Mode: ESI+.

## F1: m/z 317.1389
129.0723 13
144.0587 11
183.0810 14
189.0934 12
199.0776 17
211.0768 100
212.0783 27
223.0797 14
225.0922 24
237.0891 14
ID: Likely formula C18H20O5 ([M+H]+, ion C18H21O5+). (p = 0.80). tR 2.7 min.
Peak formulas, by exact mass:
- 183.0810: C13H11O+
- 211.0768: C14H11O2+
- 225.0922: C15H13O2+ loss of C3H8O3

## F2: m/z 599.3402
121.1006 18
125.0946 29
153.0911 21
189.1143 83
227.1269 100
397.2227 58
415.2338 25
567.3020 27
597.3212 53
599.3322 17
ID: By mass alone: 121.1006 C9H13+. tR 5.3 min.

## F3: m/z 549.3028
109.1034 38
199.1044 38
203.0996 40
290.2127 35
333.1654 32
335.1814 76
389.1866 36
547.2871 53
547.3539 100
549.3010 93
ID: No confident match or formula. tR 4.6 min.

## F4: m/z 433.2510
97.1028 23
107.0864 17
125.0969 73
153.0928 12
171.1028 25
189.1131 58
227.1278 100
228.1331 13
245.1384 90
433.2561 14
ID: Probably not a sample metabolite as such: magnesium adduct ion, MgC18H39N3O5S+. (p = 0.54). tR 4.3 min.

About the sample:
Organism or sample type: Homo sapiens
Acquired on: maXis
Treatment: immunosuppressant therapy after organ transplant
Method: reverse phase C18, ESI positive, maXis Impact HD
Side: Right
Extract: methanol 100%
Material: face skin swab
Time: clinic visit
Clinical group: transplant recipients, chronic illness
Study: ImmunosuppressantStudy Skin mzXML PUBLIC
